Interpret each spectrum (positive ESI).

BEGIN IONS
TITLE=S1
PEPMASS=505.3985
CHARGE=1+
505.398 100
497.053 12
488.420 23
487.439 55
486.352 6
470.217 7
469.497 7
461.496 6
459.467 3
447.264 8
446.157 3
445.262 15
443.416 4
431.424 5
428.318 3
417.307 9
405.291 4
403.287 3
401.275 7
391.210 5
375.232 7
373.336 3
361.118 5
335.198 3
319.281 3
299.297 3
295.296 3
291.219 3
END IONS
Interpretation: Best ion formula, uncertain: C30H53N2O4+. A better scan would help confirm this. RT = 15.7 min

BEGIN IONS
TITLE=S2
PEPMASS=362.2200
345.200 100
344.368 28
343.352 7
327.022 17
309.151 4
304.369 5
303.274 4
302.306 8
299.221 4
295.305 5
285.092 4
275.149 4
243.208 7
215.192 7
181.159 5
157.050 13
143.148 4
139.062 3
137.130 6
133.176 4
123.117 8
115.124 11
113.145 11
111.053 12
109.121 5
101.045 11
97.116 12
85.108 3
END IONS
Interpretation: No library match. No confident formula. By mass alone: 157.050 C8H5N4+, 123.117 C9H15+. RT = 15.8 min

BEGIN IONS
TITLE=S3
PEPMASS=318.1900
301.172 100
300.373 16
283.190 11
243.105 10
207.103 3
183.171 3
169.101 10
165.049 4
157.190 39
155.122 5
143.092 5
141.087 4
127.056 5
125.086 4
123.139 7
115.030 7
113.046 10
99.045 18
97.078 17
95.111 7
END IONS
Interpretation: Ion formula C15H28NO6+; adduct and structure open. A better scan would help confirm this. Much of the strong signal is not assigned to this ion. RT = 15.9 min

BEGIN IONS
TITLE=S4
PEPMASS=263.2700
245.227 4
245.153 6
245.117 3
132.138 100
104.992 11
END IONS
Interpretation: Best ion formula, uncertain: C14H35N2O2+. RT = 15.9 min

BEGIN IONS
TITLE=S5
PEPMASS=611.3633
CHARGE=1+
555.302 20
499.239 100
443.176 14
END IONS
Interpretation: Assigned ions: 555.302 C36H44O3P+, 499.239 C32H36O3P+, 443.176 C28H28O3P+. Best ion formula, uncertain: C40H52O3P+. RT = 16.0 min.
Structure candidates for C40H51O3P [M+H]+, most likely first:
CC(C)(C)c1ccc(OP(Oc2ccc(-c3ccccc3)cc2)Oc2ccc(C(C)(C)C)cc2C(C)(C)C)c(C(C)(C)C)c1 (in silico): 0.10
something else: 0.90

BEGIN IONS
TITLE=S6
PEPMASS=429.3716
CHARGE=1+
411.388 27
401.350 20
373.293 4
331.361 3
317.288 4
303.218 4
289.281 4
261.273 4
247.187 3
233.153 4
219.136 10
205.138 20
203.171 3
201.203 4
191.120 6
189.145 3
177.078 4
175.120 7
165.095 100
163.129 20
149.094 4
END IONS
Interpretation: Best ion formula, uncertain: C29H49O2+. Much of the strong signal is not assigned to this ion. RT = 16.1 min

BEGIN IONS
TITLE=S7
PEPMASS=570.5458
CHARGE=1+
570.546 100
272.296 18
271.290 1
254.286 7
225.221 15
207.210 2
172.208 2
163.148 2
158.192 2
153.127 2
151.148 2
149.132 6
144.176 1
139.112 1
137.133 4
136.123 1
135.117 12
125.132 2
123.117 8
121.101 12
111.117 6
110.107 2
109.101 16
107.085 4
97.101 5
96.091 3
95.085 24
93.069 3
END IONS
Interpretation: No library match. No confident formula. By mass alone: 135.117 C10H15+, 123.117 C9H15+, 121.101 C9H13+, 109.101 C8H13+, 95.085 C7H11+. RT = 16.1 min

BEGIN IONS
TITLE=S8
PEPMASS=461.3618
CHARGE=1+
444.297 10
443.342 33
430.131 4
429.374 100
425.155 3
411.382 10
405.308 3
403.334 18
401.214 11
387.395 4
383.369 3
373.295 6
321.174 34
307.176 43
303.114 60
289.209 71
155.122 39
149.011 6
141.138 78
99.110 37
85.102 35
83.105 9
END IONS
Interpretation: Best ion formula, uncertain: C29H49O4+. A better scan would help confirm this. Much of the strong signal is not assigned to this ion. RT = 16.2 min

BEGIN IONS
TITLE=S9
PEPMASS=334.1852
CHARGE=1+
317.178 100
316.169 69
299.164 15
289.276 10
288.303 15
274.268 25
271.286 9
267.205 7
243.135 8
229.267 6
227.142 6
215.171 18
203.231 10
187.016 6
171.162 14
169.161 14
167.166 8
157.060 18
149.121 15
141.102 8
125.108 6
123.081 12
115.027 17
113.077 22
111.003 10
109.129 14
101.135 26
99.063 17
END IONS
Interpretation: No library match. No confident formula. By mass alone: 157.060 C6H9N2O3+, 141.102 C7H13N2O+, 125.108 C7H13N2+. RT = 16.2 min

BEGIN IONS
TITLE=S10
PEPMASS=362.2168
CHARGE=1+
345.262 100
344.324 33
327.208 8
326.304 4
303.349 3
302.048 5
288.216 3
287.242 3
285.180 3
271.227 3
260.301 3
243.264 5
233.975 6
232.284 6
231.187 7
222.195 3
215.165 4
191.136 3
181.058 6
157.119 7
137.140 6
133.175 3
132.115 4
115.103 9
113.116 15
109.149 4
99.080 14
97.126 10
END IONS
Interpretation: Ion formula C17H32NO7+; adduct and structure open. A better scan would help confirm this. RT = 16.3 min

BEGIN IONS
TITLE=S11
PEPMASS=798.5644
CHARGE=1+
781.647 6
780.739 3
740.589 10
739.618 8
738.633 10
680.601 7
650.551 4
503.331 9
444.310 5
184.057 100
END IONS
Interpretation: Best ion formula, uncertain: C44H81NO9P+. A better scan would help confirm this. RT = 16.4 min

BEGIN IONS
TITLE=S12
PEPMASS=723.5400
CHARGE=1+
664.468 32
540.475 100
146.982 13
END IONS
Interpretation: Tentatively the lipid SM 34:2;O2 (C39H77N2O6P, [M+Na]+). RT = 16.5 min

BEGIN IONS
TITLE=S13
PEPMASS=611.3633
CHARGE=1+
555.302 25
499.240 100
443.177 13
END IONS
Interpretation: Peaks explained: 555.302 C36H44O3P+, 499.240 C32H36O3P+, 443.177 C28H28O3P+. Best ion formula, uncertain: C40H52O3P+. RT = 16.5 min.
Structure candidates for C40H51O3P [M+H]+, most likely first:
CC(C)(C)c1ccc(OP(Oc2ccc(-c3ccccc3)cc2)Oc2ccc(C(C)(C)C)cc2C(C)(C)C)c(C(C)(C)C)c1 (in silico): 0.10
something else: 0.90

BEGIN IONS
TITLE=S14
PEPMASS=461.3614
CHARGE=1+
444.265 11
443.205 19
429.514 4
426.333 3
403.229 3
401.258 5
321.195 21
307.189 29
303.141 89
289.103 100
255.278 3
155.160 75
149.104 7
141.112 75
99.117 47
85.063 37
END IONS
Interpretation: Ion formula C29H49O4+; adduct and structure open. A better scan would help confirm this. Much of the strong signal is not assigned to this ion. RT = 16.7 min

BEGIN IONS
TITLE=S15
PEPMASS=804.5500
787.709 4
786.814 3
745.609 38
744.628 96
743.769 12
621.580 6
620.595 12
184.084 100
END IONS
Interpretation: Ion formula C46H79NO8P+; adduct and structure open. A better scan would help confirm this. Much of the strong signal is not assigned to this ion. RT = 16.8 min

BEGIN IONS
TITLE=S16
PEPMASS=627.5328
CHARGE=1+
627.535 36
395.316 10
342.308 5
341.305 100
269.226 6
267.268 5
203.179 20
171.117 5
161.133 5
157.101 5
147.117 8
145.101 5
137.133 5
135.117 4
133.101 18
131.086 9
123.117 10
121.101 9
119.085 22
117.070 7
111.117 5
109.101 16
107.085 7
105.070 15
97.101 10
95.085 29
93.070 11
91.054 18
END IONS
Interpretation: Fragment formulas: 341.305 C21H41O3+, 119.085 C9H11+, 95.085 C7H11+. Best ion formula, uncertain: C41H71O4+. RT = 16.9 min

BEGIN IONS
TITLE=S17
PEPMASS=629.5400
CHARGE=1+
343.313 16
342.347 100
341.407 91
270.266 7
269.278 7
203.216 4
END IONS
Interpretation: Best ion formula, uncertain: C41H71O4+. What was isolated is the M+2 isotope of that ion. RT = 17.0 min

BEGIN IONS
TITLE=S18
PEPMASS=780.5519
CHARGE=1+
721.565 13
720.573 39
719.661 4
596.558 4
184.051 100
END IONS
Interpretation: Best ion formula, uncertain: C44H79NO8P+. A better scan would help confirm this. RT = 17.1 min

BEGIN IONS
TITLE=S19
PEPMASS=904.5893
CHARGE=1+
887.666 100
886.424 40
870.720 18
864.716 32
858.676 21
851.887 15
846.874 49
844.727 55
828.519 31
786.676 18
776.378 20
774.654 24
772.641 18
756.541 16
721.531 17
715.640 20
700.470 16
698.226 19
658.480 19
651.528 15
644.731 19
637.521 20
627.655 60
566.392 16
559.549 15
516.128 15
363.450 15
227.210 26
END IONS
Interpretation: Peaks explained: 756.541 C45H74NO8+, 721.531 C46H74O4P+, 658.480 C36H69NO7P+, 637.521 C35H73O9+. Best ion formula, uncertain: C47H87NO13P+. RT = 17.1 min

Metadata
Instrument: LTQ Velos ETD
Preparation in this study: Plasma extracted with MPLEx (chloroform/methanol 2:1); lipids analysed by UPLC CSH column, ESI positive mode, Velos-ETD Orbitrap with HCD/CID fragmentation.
Method: LC-MS/MS lipidomics, positive mode
Run type: pooled QC
Dataset: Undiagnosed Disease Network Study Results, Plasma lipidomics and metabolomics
